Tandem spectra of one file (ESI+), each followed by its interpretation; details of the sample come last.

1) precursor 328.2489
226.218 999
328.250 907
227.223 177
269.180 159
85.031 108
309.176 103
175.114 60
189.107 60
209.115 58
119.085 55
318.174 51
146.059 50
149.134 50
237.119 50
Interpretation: Tentative composition C18H34NO4+. Retention time: 259 s.
Assigned peaks: 119.085 C9H11+; 146.059 C9H8NO+; 149.134 C11H17+; 226.218 C14H28NO+; 328.250 C18H34NO4+ precursor

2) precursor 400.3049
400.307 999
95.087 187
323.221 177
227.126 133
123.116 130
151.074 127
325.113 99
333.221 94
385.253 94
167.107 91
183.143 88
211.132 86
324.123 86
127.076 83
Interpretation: Tentative composition C22H42NO5+. Retention time: 260 s.
Assigned peaks: 95.087 C7H11+; 123.116 C9H15+; 127.076 C7H11O2+; 151.074 C9H11O2+; 167.107 C10H15O2+; 211.132 C12H19O3+; 227.126 C12H19O4+; 323.221 C19H31O4+ (loss of C3H11NO); 400.307 C22H42NO5+ precursor

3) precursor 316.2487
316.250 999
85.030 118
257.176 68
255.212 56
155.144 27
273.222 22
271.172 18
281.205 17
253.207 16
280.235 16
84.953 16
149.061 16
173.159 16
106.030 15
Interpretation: Tentative composition C17H34NO4+. Retention time: 261 s.

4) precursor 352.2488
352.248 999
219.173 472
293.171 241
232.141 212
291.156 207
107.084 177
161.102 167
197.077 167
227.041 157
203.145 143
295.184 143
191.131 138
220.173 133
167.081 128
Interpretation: Tentative composition C20H34NO4+. Retention time: 264 s.

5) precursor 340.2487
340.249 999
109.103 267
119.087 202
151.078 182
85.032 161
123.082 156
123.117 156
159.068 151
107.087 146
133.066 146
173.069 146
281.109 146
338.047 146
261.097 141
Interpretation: Tentative composition C19H34NO4+. Retention time: 267 s.

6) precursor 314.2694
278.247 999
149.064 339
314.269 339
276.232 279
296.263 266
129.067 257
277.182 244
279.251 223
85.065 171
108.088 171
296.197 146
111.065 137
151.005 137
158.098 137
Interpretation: Tentative composition C18H36NO3+. Retention time: 268 s.

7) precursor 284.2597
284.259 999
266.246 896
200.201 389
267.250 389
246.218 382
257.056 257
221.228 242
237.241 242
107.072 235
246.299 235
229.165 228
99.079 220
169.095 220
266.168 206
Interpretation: Tentative composition C17H34NO2+. Retention time: 271 s.

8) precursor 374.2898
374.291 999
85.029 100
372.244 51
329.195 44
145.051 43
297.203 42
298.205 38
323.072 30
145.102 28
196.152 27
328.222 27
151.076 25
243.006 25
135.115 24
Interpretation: No confident match or formula. Retention time: 273 s.

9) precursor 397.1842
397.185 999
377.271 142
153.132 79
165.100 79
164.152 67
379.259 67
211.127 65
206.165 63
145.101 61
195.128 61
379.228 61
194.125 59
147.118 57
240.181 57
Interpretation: Unassigned. Retention time: 278 s.

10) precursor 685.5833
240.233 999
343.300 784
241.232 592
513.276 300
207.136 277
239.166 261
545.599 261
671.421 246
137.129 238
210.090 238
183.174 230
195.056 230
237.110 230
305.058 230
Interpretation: The ion is C38H77N4O6+. This scan alone may not settle the call. Retention time: 280 s.

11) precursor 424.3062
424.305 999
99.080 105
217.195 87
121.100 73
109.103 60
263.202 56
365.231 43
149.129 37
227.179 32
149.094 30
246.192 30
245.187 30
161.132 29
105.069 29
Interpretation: Precursor loses C3H9N to 365.231. Retention time: 282 s.

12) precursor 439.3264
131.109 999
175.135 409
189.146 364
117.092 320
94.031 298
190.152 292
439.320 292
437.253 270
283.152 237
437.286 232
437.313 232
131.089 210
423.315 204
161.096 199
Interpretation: Small ions: 131.109 C7H15O2+. Retention time: 284 s.

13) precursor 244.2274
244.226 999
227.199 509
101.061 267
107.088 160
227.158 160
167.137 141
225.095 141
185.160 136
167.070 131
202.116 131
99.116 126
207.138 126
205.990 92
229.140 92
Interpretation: Tentative composition C14H30NO2+. Retention time: 289 s.

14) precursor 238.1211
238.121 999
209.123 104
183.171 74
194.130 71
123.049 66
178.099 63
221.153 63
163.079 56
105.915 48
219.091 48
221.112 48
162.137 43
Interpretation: Tentative composition C14H17NNaO+. This ion alone may not settle the call. Retention time: 290 s.

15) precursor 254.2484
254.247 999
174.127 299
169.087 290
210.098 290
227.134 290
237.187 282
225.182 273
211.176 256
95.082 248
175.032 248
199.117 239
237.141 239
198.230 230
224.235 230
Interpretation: Tentative composition C16H32NO+. This ion alone may not settle the call. Much of the strong signal is not assigned to this ion. Retention time: 293 s.

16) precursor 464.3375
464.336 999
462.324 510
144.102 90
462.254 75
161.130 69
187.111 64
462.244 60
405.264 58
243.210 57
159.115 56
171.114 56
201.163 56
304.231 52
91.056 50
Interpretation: Tentative composition C27H46NO5+. Retention time: 307 s.

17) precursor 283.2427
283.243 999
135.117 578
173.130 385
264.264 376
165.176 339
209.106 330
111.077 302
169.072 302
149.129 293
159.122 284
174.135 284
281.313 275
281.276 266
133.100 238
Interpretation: Tentative composition C21H31+. This ion alone may not settle the call. Much of the strong signal is not assigned to this ion. Retention time: 311 s.

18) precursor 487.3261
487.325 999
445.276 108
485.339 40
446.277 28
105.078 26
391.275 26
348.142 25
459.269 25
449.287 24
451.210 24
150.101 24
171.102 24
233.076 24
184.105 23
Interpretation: The ion is C24H48NaO8+. This ion alone may not settle the call. Retention time: 314 s.

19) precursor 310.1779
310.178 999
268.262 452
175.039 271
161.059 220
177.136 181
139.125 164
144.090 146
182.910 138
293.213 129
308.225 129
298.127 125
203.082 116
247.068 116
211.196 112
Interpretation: Tentative composition C18H25NNaO2+. This ion alone may not settle the call. Much of the strong signal is not assigned to this ion. Retention time: 317 s.

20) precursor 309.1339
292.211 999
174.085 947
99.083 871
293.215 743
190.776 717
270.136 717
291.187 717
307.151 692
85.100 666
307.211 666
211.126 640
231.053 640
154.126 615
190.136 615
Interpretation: Small ions: 85.100 C6H13+. Retention time: 329 s.

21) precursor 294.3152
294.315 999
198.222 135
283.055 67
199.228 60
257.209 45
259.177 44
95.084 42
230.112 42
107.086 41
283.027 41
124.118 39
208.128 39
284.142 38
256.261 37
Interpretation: Tentative composition C20H40N+. Retention time: 329 s.

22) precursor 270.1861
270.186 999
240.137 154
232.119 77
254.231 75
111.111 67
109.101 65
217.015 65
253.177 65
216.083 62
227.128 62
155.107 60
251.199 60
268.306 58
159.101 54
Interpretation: Tentative composition C18H24NO+. Retention time: 329 s.

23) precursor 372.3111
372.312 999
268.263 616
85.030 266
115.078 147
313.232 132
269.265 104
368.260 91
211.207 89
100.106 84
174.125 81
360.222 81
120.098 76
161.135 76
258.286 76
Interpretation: Tentative composition C21H42NO4+. Retention time: 334 s.

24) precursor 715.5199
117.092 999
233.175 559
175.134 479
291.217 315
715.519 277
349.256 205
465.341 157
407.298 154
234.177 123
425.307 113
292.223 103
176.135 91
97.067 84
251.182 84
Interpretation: Tentatively PPG (12), CC(O)COC(C)COC(C)COC(C)COC(C)COC(C)COC(C)COC(C)COC(C)COC(C)COC(C)COC(C)CO (C36H74O13, [M+H]+). Class: Organooxygen compounds. Retention time: 337 s.
Candidates for C36H74O13 [M+H]+, with the chance of each: PPG (12), CC(O)COC(C)COC(C)COC(C)COC(C)COC(C)COC(C)COC(C)COC(C)COC(C)COC(C)COC(C)CO: 69%; other: 31%
Assigned peaks: 117.092 C6H13O2+; 175.134 C9H19O3+; 233.175 C12H25O4+; 251.182 C19H23+; 291.217 C15H31O5+; 407.298 C21H43O7+; 425.307 C21H45O8+; 465.341 C24H49O8+; 715.519 C36H75O13+ precursor

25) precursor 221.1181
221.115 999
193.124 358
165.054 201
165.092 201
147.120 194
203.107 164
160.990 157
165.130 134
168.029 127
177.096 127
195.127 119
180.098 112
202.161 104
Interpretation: Tentative composition C13H17O3+. Retention time: 343 s.

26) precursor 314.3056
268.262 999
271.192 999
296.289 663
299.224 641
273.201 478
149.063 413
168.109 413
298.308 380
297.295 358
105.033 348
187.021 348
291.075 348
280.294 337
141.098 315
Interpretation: Tentative composition C19H40NO2+. Much of the strong signal is not assigned to this ion. Retention time: 347 s.

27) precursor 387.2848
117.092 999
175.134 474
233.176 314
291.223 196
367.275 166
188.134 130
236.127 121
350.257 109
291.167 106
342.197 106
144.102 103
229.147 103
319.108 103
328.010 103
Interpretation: Tentative formulas, best first: C20H39N2O5+, score 0.10. Retention time: 351 s.

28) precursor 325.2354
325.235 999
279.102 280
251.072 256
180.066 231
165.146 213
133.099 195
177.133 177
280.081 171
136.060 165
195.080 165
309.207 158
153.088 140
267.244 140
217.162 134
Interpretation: Tentative composition C17H34NaO4+. This ion alone may not settle the call. Much of the strong signal is not assigned to this ion. Retention time: 351 s.

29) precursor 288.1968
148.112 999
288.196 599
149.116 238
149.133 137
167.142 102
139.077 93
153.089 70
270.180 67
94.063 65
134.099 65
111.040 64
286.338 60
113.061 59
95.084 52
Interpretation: Tentative composition C18H26NO2+. Retention time: 356 s.
Assigned peaks: 94.063 C6H8N+; 95.084 C7H11+; 113.061 C6H9O2+; 139.077 C8H11O2+; 148.112 C10H14N+; 149.133 C11H17+; 167.142 C11H19O+; 288.196 C18H26NO2+ precursor

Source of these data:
Source: Homo sapiens
Instrument: maXis
Sample: method: reverse phase C18, positive ESI, Maxis Impact II; time: Week 10; material: skin swab, armpit; clinical group: healthy
Title: Lululemon clothes study
Accession: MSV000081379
